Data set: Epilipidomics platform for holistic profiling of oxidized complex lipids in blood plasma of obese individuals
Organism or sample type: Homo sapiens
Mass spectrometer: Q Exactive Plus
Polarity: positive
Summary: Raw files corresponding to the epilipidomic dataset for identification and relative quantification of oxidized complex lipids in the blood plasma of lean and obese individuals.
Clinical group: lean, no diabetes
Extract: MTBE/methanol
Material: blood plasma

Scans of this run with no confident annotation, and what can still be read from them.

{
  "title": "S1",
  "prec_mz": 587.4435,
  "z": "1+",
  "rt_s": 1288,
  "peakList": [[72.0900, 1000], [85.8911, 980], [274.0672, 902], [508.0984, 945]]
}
Ion formula probably C33H64O6P+. A better scan would help confirm this.

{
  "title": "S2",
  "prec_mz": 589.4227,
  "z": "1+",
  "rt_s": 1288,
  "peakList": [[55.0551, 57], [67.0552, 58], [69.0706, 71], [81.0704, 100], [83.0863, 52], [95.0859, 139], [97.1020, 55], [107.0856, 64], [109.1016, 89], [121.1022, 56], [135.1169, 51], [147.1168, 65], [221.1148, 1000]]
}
Ion formula probably C32H62O7P+. A better scan would help confirm this. Some main peaks are unassigned, so the spectrum may be mixed.

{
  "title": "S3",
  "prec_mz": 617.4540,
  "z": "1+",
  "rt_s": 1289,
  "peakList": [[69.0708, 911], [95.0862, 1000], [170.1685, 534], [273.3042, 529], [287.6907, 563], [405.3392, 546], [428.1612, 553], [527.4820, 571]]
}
A weak lead: PA 31:0, C34H67O8P, [M+H-H2O]+. Some main peaks are unassigned, so the spectrum may be mixed.

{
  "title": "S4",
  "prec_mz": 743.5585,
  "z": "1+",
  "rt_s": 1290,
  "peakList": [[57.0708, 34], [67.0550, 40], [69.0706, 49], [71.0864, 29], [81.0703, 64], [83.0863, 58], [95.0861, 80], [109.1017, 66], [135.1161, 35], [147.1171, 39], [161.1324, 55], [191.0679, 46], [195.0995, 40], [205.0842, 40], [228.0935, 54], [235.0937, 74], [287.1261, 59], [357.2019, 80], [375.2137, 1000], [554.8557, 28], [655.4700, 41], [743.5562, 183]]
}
Low-mass fragments fit 109.1017 C8H13+, 95.0861 C7H11+, 83.0863 C6H11+, 81.0703 C6H9+.

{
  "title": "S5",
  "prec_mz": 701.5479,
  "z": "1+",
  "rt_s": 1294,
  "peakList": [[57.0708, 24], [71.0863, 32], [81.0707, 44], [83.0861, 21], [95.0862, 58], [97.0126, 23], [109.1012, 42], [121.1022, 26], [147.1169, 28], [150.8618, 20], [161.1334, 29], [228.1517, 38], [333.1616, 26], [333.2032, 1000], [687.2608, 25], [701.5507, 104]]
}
Ion formula probably C45H74NaO4+.

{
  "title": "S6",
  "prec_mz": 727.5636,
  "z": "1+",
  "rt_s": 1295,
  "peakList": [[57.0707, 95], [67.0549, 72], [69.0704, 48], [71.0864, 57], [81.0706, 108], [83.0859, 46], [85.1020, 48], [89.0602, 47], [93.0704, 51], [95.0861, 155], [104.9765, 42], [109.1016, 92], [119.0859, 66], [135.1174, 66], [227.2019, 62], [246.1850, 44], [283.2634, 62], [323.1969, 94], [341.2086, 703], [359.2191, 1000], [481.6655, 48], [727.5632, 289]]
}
Ion formula probably C47H76NaO4+.

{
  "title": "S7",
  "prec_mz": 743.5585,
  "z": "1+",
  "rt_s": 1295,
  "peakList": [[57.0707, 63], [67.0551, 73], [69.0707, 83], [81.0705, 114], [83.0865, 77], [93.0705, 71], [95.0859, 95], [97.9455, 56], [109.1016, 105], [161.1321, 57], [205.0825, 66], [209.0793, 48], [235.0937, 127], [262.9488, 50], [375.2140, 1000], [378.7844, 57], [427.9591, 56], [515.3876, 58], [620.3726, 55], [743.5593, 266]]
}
Low-mass fragments fit 109.1016 C8H13+, 95.0859 C7H11+, 93.0705 C7H9+, 81.0705 C6H9+.

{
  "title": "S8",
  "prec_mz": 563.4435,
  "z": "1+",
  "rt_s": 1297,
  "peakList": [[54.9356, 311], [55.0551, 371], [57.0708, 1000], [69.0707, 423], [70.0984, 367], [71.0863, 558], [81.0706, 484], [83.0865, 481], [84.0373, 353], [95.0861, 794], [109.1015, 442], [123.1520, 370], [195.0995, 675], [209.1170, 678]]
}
C36H60NaO3+; most likely C36H60O3 as [M+Na]+. No structure assigned. Class: Steroids and steroid derivatives. A better scan would help confirm this. Confidence 0.74.
Fragment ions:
  195.0995 C9H16NaO3+
  109.1015 C8H13+
  95.0861 C7H11+
  83.0865 C6H11+
  81.0706 C6H9+
  71.0863 C5H11+
  69.0707 C5H9+
  57.0708 C4H9+
  55.0551 C4H7+
Possible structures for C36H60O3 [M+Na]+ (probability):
  CC(=O)CCCCCCC(=O)OC1CCC2(C)C(=CCC3C2CCC2(C)C(C(C)CCCC(C)C)CCC32)C1: 0.12
  CC(C)CCCC(C)C1CCC2C3CC=C4CC(OC(=O)CCCCCCCC=O)CCC4(C)C3CCC12C: 0.11
  not listed: 0.77

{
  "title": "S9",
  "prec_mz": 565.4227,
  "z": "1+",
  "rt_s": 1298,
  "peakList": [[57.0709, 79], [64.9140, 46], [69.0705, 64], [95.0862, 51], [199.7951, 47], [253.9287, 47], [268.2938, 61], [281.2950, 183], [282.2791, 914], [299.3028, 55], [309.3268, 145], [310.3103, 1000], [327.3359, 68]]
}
Low-mass fragments fit 95.0862 C7H11+, 69.0705 C5H9+.

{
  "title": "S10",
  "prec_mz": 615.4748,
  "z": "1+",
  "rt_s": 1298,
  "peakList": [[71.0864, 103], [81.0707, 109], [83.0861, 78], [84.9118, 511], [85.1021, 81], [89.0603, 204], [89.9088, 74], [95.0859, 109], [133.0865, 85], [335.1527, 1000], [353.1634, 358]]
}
Low-mass fragments fit 133.0865 C6H13O3+, 95.0859 C7H11+, 89.0603 C4H9O2+, 83.0861 C6H11+.

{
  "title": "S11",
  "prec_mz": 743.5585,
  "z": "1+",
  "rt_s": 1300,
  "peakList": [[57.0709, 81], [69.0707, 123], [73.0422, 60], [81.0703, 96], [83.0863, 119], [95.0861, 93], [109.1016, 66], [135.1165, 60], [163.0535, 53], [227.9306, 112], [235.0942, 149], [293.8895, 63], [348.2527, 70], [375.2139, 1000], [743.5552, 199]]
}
Low-mass fragments fit 109.1016 C8H13+, 95.0861 C7H11+, 83.0863 C6H11+, 81.0703 C6H9+.

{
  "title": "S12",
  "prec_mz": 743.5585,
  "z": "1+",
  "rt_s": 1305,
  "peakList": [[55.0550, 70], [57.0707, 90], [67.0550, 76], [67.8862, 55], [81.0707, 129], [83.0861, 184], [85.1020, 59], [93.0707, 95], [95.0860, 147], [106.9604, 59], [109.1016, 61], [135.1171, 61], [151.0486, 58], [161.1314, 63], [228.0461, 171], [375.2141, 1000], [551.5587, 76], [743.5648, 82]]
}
Low-mass fragments fit 135.1171 C10H15+, 109.1016 C8H13+, 95.0860 C7H11+, 93.0707 C7H9+, 83.0861 C6H11+, 81.0707 C6H9+, 67.0550 C5H7+.

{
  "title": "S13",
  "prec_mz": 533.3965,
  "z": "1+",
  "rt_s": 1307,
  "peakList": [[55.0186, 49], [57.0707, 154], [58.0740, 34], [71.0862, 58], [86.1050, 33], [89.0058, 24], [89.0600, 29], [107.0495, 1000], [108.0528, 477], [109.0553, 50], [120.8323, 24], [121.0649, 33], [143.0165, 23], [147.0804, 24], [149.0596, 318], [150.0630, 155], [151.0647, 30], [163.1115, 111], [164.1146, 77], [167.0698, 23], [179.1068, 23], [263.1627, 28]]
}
Low-mass fragments fit 107.0495 C7H7O+, 71.0862 C5H11+.

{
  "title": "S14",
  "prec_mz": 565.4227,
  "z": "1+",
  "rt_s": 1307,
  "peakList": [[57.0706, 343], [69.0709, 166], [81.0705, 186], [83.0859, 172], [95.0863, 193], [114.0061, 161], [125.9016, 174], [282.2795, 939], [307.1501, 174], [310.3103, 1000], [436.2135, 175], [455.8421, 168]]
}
Low-mass fragments fit 95.0863 C7H11+, 83.0859 C6H11+, 81.0705 C6H9+.

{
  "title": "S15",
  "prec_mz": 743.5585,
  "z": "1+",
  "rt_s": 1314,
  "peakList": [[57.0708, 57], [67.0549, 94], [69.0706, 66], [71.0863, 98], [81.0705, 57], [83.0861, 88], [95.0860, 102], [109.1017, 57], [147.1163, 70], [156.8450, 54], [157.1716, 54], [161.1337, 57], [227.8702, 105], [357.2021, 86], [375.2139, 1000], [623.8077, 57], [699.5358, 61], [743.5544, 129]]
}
Low-mass fragments fit 109.1017 C8H13+, 95.0860 C7H11+, 83.0861 C6H11+, 81.0705 C6H9+, 71.0863 C5H11+, 69.0706 C5H9+, 67.0549 C5H7+.

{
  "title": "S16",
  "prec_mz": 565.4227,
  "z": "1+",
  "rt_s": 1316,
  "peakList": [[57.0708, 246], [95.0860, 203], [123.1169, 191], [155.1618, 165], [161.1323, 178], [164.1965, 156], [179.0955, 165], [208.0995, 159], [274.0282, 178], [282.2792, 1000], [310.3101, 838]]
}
Low-mass fragments fit 123.1169 C9H15+, 95.0860 C7H11+.

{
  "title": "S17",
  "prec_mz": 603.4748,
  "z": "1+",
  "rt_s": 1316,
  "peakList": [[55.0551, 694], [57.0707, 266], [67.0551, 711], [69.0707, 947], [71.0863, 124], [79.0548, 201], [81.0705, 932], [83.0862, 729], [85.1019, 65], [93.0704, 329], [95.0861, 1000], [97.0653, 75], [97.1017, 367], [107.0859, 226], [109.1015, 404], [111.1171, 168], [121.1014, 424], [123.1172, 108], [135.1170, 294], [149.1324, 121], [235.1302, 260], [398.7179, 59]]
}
Low-mass fragments fit 135.1170 C10H15+, 123.1172 C9H15+, 121.1014 C9H13+, 111.1171 C8H15+, 109.1015 C8H13+, 107.0859 C8H11+, 97.1017 C7H13+, 97.0653 C6H9O+, 95.0861 C7H11+, 93.0704 C7H9+, 85.1019 C6H13+, 83.0862 C6H11+, 81.0705 C6H9+, 79.0548 C6H7+.

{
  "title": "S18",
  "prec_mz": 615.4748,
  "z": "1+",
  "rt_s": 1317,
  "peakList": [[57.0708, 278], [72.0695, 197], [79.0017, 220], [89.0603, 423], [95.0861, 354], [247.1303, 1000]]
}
Low-mass fragments fit 95.0861 C7H11+, 89.0603 C4H9O2+.

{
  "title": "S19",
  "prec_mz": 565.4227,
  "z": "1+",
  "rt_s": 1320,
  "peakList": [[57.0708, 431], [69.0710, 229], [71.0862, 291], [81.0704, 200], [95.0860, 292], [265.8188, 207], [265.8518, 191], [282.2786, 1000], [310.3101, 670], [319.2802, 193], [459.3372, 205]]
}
Low-mass fragments fit 95.0860 C7H11+, 81.0704 C6H9+, 71.0862 C5H11+.

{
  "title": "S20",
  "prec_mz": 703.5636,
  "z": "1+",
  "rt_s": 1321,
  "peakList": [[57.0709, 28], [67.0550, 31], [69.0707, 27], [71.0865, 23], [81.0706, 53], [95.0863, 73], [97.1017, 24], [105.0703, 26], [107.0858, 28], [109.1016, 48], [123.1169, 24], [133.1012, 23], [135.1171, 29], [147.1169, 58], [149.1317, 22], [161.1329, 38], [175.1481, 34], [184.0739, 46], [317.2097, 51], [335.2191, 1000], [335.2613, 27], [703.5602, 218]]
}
Ion formula probably C45H76NaO4+.

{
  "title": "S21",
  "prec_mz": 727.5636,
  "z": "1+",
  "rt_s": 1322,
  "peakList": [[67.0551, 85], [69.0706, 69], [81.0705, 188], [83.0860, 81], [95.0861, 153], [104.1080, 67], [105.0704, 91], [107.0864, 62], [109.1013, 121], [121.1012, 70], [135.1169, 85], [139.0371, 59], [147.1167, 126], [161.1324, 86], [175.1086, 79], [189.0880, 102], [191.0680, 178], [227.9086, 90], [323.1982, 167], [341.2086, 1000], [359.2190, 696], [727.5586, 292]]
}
Ion formula probably C47H76NaO4+.

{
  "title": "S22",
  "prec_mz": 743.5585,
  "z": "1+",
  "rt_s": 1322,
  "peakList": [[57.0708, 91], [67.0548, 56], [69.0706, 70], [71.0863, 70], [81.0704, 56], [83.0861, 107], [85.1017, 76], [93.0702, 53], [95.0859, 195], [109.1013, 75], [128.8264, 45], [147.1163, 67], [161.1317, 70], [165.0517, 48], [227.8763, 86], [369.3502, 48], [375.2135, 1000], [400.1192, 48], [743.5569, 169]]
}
Low-mass fragments fit 109.1013 C8H13+, 95.0859 C7H11+, 93.0702 C7H9+, 85.1017 C6H13+, 83.0861 C6H11+, 81.0704 C6H9+, 71.0863 C5H11+, 69.0706 C5H9+, 67.0548 C5H7+.
